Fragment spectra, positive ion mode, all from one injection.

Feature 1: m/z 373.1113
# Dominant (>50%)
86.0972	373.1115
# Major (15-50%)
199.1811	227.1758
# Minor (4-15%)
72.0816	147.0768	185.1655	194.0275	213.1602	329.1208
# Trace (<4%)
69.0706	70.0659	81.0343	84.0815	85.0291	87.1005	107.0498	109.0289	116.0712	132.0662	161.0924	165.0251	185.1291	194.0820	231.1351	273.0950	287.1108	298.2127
By mass alone: 86.0972 C5H12N+, 72.0816 C4H10N+. It comes off at 328 s.

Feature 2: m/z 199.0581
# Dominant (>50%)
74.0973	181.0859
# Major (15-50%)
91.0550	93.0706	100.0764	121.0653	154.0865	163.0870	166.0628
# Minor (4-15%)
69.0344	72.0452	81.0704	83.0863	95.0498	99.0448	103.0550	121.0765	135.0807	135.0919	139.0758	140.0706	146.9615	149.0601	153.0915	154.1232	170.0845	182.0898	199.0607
By mass alone: 99.0448 C5H7O2+. It comes off at 329 s.

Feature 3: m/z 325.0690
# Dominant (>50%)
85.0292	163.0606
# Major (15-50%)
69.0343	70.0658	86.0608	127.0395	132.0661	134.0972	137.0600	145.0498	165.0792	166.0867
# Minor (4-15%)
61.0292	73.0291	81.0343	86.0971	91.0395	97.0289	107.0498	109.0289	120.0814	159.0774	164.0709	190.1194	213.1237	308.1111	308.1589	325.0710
By mass alone: 127.0395 C6H7O3+, 86.0608 C4H8NO+, 85.0292 C4H5O2+. It comes off at 329 s.

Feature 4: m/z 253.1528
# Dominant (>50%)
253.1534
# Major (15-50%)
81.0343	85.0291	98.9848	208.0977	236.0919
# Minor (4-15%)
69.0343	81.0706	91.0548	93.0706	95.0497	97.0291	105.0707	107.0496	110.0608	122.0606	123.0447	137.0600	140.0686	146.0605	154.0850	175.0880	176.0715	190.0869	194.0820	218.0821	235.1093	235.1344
Best ion formula, uncertain: C11H22N2NaO3+. This spectrum alone may not be enough to confirm it. Confidence 0.66. It comes off at 329 s.

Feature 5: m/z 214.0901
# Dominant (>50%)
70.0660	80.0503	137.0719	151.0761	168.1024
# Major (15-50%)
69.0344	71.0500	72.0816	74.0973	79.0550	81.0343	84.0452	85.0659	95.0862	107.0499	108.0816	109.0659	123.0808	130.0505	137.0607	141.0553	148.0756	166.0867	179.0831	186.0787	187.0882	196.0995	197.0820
Precursor loses CH4S to 166.0867. Main product ions: 168.1024 C9H14NO2+, 166.0867 C9H12NO2+, 151.0761 C9H11O2+, 107.0499 C7H7O+, 80.0503 C5H6N+, 70.0660 C4H8N+. Best ion formula, uncertain: C10H16NO2S+. Confidence 0.65. It comes off at 329 s.

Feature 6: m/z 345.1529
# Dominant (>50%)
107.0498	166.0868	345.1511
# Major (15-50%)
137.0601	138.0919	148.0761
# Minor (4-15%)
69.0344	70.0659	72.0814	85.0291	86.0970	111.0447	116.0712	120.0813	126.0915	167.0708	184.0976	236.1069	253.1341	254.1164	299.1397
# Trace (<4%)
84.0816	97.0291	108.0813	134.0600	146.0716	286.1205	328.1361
By mass alone: 148.0761 C9H10NO+, 138.0919 C8H12NO+, 107.0498 C7H7O+. It comes off at 329 s.

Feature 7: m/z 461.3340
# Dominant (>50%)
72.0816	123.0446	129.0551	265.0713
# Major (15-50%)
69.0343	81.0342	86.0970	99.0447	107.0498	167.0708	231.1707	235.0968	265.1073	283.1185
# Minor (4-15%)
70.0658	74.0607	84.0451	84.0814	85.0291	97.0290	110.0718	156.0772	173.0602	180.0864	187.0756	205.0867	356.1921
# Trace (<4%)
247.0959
By mass alone: 129.0551 C6H9O3+, 123.0446 C7H7O2+, 72.0816 C4H10N+. It comes off at 330 s.

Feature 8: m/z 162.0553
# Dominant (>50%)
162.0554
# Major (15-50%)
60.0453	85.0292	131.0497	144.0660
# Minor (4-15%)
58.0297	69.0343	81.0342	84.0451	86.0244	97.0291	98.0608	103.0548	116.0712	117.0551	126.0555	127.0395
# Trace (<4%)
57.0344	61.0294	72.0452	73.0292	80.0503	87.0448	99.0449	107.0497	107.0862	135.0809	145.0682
Fragments: 103.0548 C8H7+, 86.0244 C3H4NO2+, 85.0292 C4H5O2+. Best ion formula, uncertain: C9H8NO2+. It comes off at 331 s.

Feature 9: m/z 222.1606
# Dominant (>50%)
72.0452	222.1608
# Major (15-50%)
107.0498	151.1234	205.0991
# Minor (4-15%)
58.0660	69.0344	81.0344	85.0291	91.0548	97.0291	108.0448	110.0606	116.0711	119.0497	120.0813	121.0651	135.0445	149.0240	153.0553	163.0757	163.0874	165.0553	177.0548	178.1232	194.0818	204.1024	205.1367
Peaks explained: 151.1234 C9H15N2+, 119.0497 C8H7O+, 107.0498 C7H7O+, 72.0452 C3H6NO+. Best ion formula, uncertain: C12H20N3O+. Confidence 0.86. It comes off at 332 s.

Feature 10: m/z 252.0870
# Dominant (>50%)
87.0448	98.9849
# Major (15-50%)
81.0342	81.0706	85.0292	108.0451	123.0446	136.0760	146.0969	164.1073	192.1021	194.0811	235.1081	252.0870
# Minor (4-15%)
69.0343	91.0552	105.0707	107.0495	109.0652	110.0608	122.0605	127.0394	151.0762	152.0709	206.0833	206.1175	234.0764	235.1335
Precursor loses H2O to 234.0764, CH2O2 to 206.0833, C5H7NO3 to 123.0446. Peaks explained: 108.0451 C6H6NO+, 87.0448 C4H7O2+. The ion is C12H14NO5+. Confidence 0.97. It comes off at 332 s.

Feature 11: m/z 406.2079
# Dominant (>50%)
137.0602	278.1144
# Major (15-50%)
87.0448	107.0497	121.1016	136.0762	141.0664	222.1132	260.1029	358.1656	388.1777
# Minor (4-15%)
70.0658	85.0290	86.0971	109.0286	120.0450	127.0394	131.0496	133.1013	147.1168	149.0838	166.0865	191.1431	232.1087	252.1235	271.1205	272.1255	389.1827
Best ion formula, uncertain: C18H32NO9+. A better scan would help confirm this. Confidence 0.81. It comes off at 332 s.

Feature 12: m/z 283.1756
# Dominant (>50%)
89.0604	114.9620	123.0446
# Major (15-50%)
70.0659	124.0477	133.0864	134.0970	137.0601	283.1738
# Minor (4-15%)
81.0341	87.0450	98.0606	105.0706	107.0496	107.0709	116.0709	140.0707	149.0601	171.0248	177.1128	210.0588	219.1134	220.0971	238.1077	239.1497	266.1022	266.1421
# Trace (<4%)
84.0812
By mass alone: 134.0970 C9H12N+, 133.0864 C6H13O3+, 89.0604 C4H9O2+. It comes off at 333 s.

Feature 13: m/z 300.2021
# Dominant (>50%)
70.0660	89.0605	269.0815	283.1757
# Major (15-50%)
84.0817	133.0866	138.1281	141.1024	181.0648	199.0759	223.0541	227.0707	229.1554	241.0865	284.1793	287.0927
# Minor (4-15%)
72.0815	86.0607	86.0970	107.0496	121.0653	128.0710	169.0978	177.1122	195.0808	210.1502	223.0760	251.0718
Precursor loses NH3 to 283.1757. Best ion formula, uncertain: C12H30NO7+. This ion alone may not settle the call. Confidence 0.82. It comes off at 333 s.

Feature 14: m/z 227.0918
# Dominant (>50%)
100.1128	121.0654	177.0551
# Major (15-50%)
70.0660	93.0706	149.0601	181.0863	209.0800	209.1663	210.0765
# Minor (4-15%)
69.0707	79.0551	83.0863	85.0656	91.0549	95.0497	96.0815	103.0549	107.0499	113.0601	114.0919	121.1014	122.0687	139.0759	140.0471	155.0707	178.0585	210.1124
Precursor loses CH2O2 to 181.0863, C5H8O4 to 95.0497. By mass alone: 155.0707 C8H11O3+, 121.0654 C8H9O+, 93.0706 C7H9+. It comes off at 334 s.

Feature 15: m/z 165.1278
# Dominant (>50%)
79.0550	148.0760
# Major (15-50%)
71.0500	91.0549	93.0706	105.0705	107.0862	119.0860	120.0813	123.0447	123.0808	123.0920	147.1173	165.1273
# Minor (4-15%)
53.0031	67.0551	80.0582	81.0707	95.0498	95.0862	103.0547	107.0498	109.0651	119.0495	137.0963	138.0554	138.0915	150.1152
Precursor loses H2O to 147.1173, C2H4 to 137.0963, C3H6 to 123.0808, C2H6O to 119.0860. By mass alone: 120.0813 C8H10N+, 79.0550 C6H7+, 71.0500 C4H7O+. It comes off at 334 s.

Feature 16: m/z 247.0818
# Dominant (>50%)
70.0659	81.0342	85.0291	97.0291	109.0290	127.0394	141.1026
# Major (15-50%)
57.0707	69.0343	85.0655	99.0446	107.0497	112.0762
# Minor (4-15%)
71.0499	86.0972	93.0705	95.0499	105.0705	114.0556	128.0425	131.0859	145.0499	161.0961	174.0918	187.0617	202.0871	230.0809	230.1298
Precursor loses C2H4O2 to 187.0617, C6H10O5 to 85.0291, C6H8O6 to 71.0499. By mass alone: 127.0394 C6H7O3+, 109.0290 C6H5O2+, 85.0291 C4H5O2+. It comes off at 334 s.

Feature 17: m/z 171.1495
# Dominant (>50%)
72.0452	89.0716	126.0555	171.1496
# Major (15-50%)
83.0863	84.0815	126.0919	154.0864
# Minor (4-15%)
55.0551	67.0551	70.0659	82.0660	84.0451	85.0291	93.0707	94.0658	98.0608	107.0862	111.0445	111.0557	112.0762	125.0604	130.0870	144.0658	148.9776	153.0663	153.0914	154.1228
Precursor loses C2H7N to 126.0919. Likely formula C9H18N2O ([M+H]+, ion C9H19N2O+). Confidence 0.84. It comes off at 335 s.

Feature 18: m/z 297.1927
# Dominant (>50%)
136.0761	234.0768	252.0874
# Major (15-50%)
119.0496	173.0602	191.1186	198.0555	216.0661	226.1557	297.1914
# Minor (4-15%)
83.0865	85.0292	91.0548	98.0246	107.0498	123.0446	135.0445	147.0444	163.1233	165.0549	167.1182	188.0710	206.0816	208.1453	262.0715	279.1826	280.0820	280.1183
Best ion formula, uncertain: C14H25N4O3+. A better scan would help confirm this. Confidence 0.75. It comes off at 335 s.

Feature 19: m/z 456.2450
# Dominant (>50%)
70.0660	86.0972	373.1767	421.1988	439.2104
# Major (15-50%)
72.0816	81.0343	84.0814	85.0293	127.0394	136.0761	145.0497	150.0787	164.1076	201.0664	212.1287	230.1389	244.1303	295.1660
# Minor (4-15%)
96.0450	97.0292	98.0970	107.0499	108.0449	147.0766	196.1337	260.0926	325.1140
By mass alone: 164.1076 C10H14NO+, 86.0972 C5H12N+, 85.0293 C4H5O2+. It comes off at 335 s.

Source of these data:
Organism or sample type: Cyrtopodium glutiniferum
Mass spectrometer: Q Exactive Plus
Preparation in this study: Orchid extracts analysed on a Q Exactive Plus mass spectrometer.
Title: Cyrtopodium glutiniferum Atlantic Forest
